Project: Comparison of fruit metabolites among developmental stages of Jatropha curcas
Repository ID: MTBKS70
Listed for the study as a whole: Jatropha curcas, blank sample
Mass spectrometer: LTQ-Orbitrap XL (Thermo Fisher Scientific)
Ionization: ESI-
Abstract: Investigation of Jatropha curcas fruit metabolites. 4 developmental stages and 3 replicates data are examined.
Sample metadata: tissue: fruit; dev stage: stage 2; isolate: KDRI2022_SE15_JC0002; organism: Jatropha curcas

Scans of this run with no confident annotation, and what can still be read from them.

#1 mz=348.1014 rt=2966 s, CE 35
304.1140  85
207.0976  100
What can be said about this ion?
Tentatively Ampicillin, CC1(C)SC2C(NC(=O)C(N)c3ccccc3)C(=O)N2C1C(=O)O or a related isomer (C16H19N3O4S, [M-H]-). This scan alone may not settle the call.
Fragment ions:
m/z 207.0976 C11H15N2S- (loss of C5H3NO4)
m/z 304.1140 C15H18N3O2S- (loss of CO2)
Ranked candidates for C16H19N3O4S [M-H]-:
Ampicillin, CC1(C)SC2C(NC(=O)C(N)c3ccccc3)C(=O)N2C1C(=O)O, p=0.56
CC1(C)SC2CN(NC(=O)Cc3ccccc3)C(=O)N2C1C(=O)O, p=0.06
Penicillin T, CC1(C)SC2C(NC(=O)Cc3ccc(N)cc3)C(=O)N2C1C(=O)O, p=0.06
cephradine, CC1=C(C(=O)O)N2C(=O)C(NC(=O)C(N)C3=CCC=CC3)C2SC1, p=0.04
something else, p=0.28

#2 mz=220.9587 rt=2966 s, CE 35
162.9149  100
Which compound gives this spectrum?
Best ion formula, uncertain: C8H5Cl2O3-. What was isolated is the M+2 isotope of that ion.

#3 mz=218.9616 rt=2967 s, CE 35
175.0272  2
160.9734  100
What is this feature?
Best ion formula, uncertain: C8H5Cl2O3-. Some main peaks are unassigned, so the spectrum may be mixed.

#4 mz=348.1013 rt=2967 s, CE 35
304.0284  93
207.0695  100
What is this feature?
Best ion formula, uncertain: C16H18N3O4S-. This scan alone may not settle the call.

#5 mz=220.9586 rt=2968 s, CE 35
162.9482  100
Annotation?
Composition C8H5Cl2O3-; not identified further. What was isolated is the M+2 isotope of that ion.

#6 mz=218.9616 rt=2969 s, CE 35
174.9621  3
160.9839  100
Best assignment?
Best ion formula, uncertain: C8H5Cl2O3-. Some main peaks are unassigned, so the spectrum may be mixed.

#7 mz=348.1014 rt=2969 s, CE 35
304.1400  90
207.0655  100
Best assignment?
Tentatively Ampicillin, CC1(C)SC2C(NC(=O)C(N)c3ccccc3)C(=O)N2C1C(=O)O or a related isomer (C16H19N3O4S, [M-H]-). This scan alone may not settle the call.
Fragment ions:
m/z 207.0655 C11H11O4- (loss of C5H7N3S)
Ranked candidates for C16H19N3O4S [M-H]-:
Ampicillin, CC1(C)SC2C(NC(=O)C(N)c3ccccc3)C(=O)N2C1C(=O)O, p=0.56
CC1(C)SC2CN(NC(=O)Cc3ccccc3)C(=O)N2C1C(=O)O, p=0.06
Penicillin T, CC1(C)SC2C(NC(=O)Cc3ccc(N)cc3)C(=O)N2C1C(=O)O, p=0.06
cephradine, CC1=C(C(=O)O)N2C(=O)C(NC(=O)C(N)C3=CCC=CC3)C2SC1, p=0.04
something else, p=0.28

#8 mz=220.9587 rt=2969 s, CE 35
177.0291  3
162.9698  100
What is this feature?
Best ion formula, uncertain: C8H5Cl2O3-. What was isolated is the M+2 isotope of that ion.

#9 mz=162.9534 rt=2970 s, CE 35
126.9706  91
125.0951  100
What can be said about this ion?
Likely inorganic or metal-containing ion. This scan alone may not settle the call.

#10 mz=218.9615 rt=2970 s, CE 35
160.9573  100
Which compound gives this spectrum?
Best ion formula, uncertain: C8H5Cl2O3-.
Fragment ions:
m/z 160.9573 C6H3Cl2O- (loss of C2H2O2)

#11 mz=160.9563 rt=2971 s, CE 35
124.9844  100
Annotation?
Best ion formula, uncertain: C6H3Cl2O-. Possibly formed in the source. Some main peaks are unassigned, so the spectrum may be mixed.

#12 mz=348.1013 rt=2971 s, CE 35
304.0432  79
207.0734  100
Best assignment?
Tentatively Ampicillin, CC1(C)SC2C(NC(=O)C(N)c3ccccc3)C(=O)N2C1C(=O)O or a related isomer (C16H19N3O4S, [M-H]-). This scan alone may not settle the call.
Ranked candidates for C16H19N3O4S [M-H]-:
Ampicillin, CC1(C)SC2C(NC(=O)C(N)c3ccccc3)C(=O)N2C1C(=O)O, p=0.56
CC1(C)SC2CN(NC(=O)Cc3ccccc3)C(=O)N2C1C(=O)O, p=0.06
Penicillin T, CC1(C)SC2C(NC(=O)Cc3ccc(N)cc3)C(=O)N2C1C(=O)O, p=0.06
cephradine, CC1=C(C(=O)O)N2C(=O)C(NC(=O)C(N)C3=CCC=CC3)C2SC1, p=0.04
something else, p=0.28

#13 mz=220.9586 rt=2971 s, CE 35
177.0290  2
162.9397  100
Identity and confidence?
Best ion formula, uncertain: C8H5Cl2O3-. What was isolated is the M+2 isotope of that ion.

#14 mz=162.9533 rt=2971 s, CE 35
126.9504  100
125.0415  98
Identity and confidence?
Likely inorganic or metal-containing ion. This scan alone may not settle the call.

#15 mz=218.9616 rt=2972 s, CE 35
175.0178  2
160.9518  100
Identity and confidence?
Best ion formula, uncertain: C8H5Cl2O3-. Some main peaks are unassigned, so the spectrum may be mixed.
